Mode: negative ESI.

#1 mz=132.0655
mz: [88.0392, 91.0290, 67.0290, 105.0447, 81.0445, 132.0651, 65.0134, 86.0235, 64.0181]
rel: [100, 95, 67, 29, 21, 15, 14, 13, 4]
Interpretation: Precursor loses C2H6O to 86.0235. Low-mass fragments fit 88.0392 C3H6NO2-, 86.0235 C3H4NO2-, 81.0445 C4H5N2-, 67.0290 C3H3N2-. tR 602 s. Collision energy 35.

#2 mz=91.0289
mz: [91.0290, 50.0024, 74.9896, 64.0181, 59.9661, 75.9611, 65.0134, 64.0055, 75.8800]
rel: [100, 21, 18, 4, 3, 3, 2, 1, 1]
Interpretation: Low-mass fragments fit 64.0181 C4H2N-. The spectrum may be mixed. tR 569 s. Collision energy 35.

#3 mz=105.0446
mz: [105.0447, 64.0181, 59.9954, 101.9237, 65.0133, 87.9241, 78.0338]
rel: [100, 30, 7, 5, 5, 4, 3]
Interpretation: Low-mass fragments fit 78.0338 C5H4N-, 64.0181 C4H2N-. tR 525 s. Collision energy 35.

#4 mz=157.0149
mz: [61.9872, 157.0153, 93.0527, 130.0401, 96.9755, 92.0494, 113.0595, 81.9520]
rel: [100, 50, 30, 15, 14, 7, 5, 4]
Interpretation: Low-mass fragments fit 92.0494 C6H6N-. The spectrum may be mixed. tR 625 s. Collision energy 35.

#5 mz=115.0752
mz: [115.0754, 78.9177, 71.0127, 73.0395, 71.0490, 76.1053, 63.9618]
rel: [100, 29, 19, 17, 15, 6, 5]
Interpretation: Low-mass fragments fit 73.0395 C2H5N2O-, 71.0127 C3H3O2-. tR 590 s. Collision energy 35.

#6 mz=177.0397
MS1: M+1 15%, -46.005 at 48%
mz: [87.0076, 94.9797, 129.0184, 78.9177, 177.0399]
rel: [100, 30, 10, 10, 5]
annotation: ["C3H3O3- loss of C3H6O3", null, "C5H5O4- loss of CH4O2", null, "precursor"]
Interpretation: Composition C6H9O6-; not identified further. A better scan would help confirm this. (p = 0.97). tR 570 s. Collision energy 35.

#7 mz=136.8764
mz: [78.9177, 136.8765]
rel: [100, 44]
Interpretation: Likely inorganic or metal-containing ion. (p = 0.80). tR 601 s. Collision energy 35.

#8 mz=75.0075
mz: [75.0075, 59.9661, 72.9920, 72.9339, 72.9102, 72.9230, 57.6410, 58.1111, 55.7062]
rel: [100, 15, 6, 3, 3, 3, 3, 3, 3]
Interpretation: Likely inorganic or metal-containing ion. (p = 0.65). tR 603 s. Collision energy 35.

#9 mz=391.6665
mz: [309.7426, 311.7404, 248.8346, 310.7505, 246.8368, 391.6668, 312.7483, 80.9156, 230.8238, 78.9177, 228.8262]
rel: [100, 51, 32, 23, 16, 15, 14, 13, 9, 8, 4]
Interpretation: Likely inorganic or metal-containing ion. (p = 0.80). tR 559 s. Collision energy 35.

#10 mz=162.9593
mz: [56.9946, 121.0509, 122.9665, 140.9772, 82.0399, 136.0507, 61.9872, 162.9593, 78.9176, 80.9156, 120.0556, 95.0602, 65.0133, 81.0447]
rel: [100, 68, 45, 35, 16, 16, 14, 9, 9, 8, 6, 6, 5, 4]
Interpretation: Not annotated. tR 527 s. Collision energy 35.

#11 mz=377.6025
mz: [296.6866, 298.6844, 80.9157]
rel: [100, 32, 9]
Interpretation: Likely inorganic or metal-containing ion. (p = 0.80). tR 544 s. Collision energy 35.

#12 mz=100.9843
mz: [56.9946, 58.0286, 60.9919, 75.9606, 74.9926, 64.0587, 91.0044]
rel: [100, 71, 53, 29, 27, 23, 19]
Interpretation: Precursor loses CO2 to 56.9946. tR 570 s. Collision energy 35.

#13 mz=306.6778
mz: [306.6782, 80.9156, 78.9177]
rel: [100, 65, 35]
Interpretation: Likely inorganic or metal-containing ion. (p = 0.65). tR 587 s. Collision energy 35.

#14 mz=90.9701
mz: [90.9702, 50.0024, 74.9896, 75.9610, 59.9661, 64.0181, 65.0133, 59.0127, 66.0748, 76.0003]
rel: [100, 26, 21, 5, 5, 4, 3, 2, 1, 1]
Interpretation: Not annotated. tR 537 s. Collision energy 35.

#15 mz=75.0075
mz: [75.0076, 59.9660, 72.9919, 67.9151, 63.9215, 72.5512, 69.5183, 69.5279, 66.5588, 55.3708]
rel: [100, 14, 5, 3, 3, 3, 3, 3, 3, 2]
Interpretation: Likely inorganic or metal-containing ion. (p = 0.65). tR 562 s. Collision energy 35.

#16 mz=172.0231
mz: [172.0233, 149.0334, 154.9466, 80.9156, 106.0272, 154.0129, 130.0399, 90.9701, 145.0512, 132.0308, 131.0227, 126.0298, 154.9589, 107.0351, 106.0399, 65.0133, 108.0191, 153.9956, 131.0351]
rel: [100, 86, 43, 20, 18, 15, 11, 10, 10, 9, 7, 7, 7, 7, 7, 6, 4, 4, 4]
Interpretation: Low-mass fragments fit 154.0129 C6H4NO4-, 108.0191 C4H2N3O-, 107.0351 C4H3N4-. tR 536 s. Collision energy 35.

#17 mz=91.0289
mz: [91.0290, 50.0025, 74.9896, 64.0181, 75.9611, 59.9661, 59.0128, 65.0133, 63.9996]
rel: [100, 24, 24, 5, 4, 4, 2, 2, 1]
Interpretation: Low-mass fragments fit 64.0181 C4H2N-. The spectrum may be mixed. tR 530 s. Collision energy 35.

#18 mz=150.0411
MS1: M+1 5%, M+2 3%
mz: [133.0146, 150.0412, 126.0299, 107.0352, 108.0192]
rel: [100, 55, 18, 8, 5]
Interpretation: Precursor loses NH3 to 133.0146. Low-mass fragments fit 108.0192 C4H2N3O-, 107.0352 C4H3N4-. tR 531 s. Collision energy 35.

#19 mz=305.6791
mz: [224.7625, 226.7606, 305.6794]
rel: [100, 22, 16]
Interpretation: Likely inorganic or metal-containing ion. (p = 0.80). tR 562 s. Collision energy 35.

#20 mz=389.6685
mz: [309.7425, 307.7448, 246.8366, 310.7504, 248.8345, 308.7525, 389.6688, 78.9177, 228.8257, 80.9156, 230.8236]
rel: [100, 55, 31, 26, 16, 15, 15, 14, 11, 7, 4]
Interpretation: Likely inorganic or metal-containing ion. (p = 0.80). tR 546 s. Collision energy 35.

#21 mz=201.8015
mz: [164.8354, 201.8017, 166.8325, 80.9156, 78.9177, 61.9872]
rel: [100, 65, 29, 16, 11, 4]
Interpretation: Likely inorganic or metal-containing ion. (p = 0.80). tR 589 s. Collision energy 35.

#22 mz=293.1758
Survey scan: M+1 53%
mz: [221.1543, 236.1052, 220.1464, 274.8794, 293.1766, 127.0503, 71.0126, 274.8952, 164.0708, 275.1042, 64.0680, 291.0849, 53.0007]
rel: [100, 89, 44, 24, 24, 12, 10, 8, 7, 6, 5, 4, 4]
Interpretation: Low-mass fragments fit 71.0126 C3H3O2-. tR 627 s. Collision energy 35.

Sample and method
Instrument: Q Exactive
Method: HILIC negative mode DDA
Latitude and longitude as deposited: 48.15 N, 123.01 W
Setting: Puget Sound seawater, 8 m depth, summer
Treatment: 13C7,15N-labelled homarine
Time: 24 hours
Material: marine particulate matter on filter
Dose: 90 nM
Data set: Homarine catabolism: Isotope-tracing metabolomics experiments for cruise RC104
